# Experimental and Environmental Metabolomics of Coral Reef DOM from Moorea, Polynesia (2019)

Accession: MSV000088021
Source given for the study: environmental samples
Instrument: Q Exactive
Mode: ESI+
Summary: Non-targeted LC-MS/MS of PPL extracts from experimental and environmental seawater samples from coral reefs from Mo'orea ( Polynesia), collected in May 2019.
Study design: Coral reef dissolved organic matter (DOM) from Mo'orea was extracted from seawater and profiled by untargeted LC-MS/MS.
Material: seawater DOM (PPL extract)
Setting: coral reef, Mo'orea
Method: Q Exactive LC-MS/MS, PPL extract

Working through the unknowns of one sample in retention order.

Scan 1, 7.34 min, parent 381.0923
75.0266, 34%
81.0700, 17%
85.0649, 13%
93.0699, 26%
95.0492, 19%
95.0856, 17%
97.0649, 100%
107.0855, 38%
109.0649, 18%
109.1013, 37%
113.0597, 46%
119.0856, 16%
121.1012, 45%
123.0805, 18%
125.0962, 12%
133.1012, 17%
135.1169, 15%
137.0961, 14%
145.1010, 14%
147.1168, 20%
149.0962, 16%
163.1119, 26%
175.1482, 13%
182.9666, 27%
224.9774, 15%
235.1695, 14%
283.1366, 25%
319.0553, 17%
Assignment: By mass alone: 113.0597 C6H9O2+, 107.0855 C8H11+, 97.0649 C6H9O+. Tentative formulas, best first: C18H22O5PS+, score 0.71; C19H22ClO4S+, score 0.16. Top candidate: [M+H]+ of C18H21O5PS. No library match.

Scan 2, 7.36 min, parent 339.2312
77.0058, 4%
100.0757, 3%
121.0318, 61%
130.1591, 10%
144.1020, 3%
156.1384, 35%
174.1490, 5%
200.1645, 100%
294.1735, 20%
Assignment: Precursor loses C2H7N to 294.1735. By mass alone: 174.1490 C9H20NO2+, 130.1591 C8H20N+. No confident formula. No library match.

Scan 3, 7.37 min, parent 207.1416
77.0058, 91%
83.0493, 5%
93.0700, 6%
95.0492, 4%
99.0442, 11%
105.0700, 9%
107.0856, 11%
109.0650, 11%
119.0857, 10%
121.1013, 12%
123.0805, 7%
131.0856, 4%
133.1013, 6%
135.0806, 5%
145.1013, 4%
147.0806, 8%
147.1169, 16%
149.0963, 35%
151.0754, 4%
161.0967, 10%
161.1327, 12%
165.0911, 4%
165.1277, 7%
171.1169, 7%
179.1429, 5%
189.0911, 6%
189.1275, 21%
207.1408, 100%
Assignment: The ion is C10H23O2S+. This ion alone may not settle the call.

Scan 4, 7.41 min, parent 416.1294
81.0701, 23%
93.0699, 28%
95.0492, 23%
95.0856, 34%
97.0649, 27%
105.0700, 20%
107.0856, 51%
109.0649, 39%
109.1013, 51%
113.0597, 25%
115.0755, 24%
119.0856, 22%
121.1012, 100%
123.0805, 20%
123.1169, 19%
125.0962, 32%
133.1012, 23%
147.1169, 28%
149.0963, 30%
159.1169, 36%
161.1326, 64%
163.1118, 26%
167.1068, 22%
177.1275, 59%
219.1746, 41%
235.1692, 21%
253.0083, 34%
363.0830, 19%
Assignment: By mass alone: 161.1326 C12H17+, 109.1013 C8H13+, 107.0856 C8H11+. Tentative formulas, best first: C12H28NNaO11P+, score 0.10. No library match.

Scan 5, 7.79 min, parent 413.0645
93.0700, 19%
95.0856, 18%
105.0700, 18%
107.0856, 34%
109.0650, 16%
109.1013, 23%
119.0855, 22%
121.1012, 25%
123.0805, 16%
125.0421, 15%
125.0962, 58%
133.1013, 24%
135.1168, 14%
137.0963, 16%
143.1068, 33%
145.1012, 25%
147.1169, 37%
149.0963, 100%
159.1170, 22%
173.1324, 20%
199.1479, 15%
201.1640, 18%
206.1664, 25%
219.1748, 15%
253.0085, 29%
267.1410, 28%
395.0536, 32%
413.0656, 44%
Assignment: Precursor loses H2O to 395.0536. By mass alone: 149.0963 C10H13O+, 147.1169 C11H15+, 125.0962 C8H13O+. Tentative formulas, best first: C16H22BrN4O2S+, score 0.52; C16H17N2O9S+, score 0.15. Top candidate: [M+H]+ of C16H21BrN4O2S. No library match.

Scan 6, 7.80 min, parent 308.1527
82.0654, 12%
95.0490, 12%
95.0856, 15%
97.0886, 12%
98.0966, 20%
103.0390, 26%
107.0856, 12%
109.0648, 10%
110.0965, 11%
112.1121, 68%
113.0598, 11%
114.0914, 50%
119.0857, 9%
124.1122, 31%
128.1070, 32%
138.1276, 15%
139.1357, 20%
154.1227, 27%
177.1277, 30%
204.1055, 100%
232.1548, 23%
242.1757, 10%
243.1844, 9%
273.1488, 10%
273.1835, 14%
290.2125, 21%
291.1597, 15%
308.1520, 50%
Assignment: Tentative formulas, best first: C13H26NO5S+, score 0.68. Top candidate: [M+H]+ of C13H25NO5S. If C13H26NO5S+: assigned ions: 204.1055 C9H18NO2S+, 177.1277 C12H17O+, 128.1070 C7H14NO+, 124.1122 C8H14N+, 114.0914 C6H12NO+, 112.1121 C7H14N+. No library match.

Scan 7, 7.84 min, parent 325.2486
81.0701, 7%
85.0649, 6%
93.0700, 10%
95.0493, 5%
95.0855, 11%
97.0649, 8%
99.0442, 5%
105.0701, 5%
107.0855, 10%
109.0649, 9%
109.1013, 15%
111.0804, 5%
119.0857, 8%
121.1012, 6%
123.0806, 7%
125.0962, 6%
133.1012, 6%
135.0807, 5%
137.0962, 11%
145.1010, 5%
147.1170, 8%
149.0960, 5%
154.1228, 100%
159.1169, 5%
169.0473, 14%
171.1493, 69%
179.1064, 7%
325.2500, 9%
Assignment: Main product ions: 171.1493 C9H19N2O+, 154.1228 C9H16NO+, 109.1013 C8H13+. Likely formula C18H32N2O3 ([M+H]+, ion C18H33N2O3+). (p = 0.90)

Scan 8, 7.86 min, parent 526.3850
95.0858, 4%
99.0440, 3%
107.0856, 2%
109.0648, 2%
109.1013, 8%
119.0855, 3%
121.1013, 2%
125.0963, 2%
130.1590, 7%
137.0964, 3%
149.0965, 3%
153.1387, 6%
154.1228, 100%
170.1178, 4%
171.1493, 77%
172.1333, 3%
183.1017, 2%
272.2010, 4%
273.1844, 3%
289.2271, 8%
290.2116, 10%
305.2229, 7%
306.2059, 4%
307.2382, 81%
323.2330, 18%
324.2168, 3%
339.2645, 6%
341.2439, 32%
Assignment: Assigned ions: 341.2439 C18H33N2O4+, 307.2382 C18H31N2O2+, 171.1493 C9H19N2O+, 154.1228 C9H16NO+. Best ion formula, uncertain: C28H52N3O6+. (p = 0.84)

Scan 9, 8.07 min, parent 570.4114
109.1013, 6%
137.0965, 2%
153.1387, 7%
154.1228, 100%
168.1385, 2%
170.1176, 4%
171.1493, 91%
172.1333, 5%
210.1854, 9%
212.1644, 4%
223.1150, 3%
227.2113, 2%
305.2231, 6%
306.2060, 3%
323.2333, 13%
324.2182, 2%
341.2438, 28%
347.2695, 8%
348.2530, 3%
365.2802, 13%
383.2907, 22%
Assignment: Assigned ions: 383.2907 C21H39N2O4+, 365.2802 C21H37N2O3+, 341.2438 C18H33N2O4+, 323.2333 C18H31N2O3+, 171.1493 C9H19N2O+, 154.1228 C9H16NO+. Best ion formula, uncertain: C30H56N3O7+. (p = 0.75)

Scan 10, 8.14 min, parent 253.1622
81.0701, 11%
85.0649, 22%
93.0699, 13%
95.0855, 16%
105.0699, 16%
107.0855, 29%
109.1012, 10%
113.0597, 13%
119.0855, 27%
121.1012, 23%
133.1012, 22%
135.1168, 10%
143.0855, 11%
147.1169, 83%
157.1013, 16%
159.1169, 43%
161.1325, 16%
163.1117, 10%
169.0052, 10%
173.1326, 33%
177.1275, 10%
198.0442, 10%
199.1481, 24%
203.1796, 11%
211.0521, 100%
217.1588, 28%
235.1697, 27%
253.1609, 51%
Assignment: By mass alone: 147.1169 C11H15+, 119.0855 C9H11+, 107.0855 C8H11+. No confident formula. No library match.

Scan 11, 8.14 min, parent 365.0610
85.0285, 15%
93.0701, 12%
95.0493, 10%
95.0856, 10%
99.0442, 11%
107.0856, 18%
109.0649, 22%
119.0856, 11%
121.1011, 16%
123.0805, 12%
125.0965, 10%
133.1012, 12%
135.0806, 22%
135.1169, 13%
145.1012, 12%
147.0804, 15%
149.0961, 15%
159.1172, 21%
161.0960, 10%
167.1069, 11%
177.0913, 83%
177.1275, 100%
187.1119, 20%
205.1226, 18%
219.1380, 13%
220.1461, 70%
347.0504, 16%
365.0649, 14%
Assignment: Precursor loses H2O to 347.0504. By mass alone: 159.1172 C12H15+, 135.0806 C9H11O+, 109.0649 C7H9O+. No confident formula. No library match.

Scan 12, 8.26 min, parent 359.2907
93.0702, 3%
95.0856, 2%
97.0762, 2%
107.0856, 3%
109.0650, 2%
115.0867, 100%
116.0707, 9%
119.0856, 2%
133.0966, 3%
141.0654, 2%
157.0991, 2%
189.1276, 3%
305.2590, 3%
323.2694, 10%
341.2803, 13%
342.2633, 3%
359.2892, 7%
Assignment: Precursor loses H2O to 341.2803, 2 H2O to 323.2694. Fragment formulas: 341.2803 C19H37N2O3+, 323.2694 C19H35N2O2+, 116.0707 C5H10NO2+, 115.0867 C5H11N2O+. Likely 3-hydroxytetradecanoyl ornithine, CCCCCCCCCCCC(O)CC(=O)NC(CCCN)C(=O)O or a close isomer (C19H38N2O4, [M+H]+). (p = 0.70).
Structure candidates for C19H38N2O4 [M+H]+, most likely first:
- 3-hydroxytetradecanoyl ornithine, CCCCCCCCCCCC(O)CC(=O)NC(CCCN)C(=O)O (0.70)
- none of these (0.30)

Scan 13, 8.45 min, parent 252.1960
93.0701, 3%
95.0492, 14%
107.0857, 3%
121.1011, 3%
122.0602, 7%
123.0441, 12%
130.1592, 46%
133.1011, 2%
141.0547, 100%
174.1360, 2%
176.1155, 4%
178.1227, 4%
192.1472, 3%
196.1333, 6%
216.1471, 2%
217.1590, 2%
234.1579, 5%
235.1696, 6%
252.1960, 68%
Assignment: Assigned ions: 130.1592 C8H20N+, 123.0441 C7H7O2+, 122.0602 C7H8NO+, 95.0492 C6H7O+. Best ion formula, uncertain: C15H26NO2+.

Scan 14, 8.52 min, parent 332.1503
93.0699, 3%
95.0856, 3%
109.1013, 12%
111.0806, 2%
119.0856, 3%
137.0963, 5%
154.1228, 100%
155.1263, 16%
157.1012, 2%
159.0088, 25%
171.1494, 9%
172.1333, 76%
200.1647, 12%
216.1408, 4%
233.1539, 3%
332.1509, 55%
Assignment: By mass alone: 171.1494 C9H19N2O+, 154.1228 C9H16NO+, 109.1013 C8H13+. No confident formula. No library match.

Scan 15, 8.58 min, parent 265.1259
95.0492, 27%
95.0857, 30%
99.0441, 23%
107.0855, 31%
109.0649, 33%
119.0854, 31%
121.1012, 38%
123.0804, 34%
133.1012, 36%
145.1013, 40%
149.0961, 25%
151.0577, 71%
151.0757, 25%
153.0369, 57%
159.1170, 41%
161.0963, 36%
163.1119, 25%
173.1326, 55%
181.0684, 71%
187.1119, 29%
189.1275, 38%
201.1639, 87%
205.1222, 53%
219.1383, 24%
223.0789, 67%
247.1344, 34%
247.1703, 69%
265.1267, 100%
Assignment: Precursor loses C3H6 to 223.0789. Assigned ions: 201.1639 C15H21+, 181.0684 C10H13OS+. Best ion formula, uncertain: C15H21O2S+. (p = 0.55)

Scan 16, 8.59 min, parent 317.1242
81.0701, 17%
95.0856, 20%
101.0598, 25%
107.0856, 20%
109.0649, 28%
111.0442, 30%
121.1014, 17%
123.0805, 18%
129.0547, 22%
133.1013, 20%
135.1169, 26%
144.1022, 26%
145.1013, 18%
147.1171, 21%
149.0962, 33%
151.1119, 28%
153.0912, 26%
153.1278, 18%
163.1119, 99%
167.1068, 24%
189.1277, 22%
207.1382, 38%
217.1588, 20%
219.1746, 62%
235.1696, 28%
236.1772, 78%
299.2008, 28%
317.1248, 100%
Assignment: By mass alone: 149.0962 C10H13O+, 111.0442 C6H7O2+, 109.0649 C7H9O+. No confident formula. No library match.

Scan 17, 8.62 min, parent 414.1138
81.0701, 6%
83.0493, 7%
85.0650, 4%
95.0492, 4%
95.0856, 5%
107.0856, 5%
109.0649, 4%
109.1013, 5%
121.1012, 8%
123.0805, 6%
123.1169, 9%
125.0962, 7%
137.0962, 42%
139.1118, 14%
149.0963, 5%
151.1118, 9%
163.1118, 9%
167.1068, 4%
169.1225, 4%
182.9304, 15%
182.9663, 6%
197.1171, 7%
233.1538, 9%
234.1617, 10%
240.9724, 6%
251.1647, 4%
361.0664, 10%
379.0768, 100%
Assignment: Precursor loses H2O + NH3 to 379.0768. By mass alone: 139.1118 C9H15O+, 137.0962 C9H13O+, 123.1169 C9H15+. Tentative formulas, best first: C12H26NNaO11P+, score 0.19. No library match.

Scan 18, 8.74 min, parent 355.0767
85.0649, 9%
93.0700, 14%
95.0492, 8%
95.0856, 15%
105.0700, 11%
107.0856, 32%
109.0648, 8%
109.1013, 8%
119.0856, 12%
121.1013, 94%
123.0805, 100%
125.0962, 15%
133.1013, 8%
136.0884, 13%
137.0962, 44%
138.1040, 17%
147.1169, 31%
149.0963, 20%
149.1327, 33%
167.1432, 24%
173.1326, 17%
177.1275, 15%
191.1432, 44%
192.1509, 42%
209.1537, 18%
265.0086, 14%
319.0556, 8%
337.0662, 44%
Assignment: Precursor loses H2O to 337.0662. By mass alone: 149.1327 C11H17+, 137.0962 C9H13O+, 107.0856 C8H11+. Tentative formulas, best first: C17H20ClO4S+, score 0.42. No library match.

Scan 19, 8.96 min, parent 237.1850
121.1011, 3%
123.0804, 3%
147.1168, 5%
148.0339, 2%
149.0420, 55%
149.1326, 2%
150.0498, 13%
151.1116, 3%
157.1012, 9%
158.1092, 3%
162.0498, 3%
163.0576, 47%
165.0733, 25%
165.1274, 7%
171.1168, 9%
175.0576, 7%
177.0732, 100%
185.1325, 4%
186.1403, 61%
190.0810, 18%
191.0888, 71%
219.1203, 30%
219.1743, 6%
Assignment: Fragment formulas: 219.1743 C15H23O+, 171.1168 C13H15+, 165.1274 C11H17O+, 157.1012 C12H13+. Likely formula C15H24O2 ([M+H]+, ion C15H25O2+). Some main peaks are unassigned, so the spectrum may be mixed.
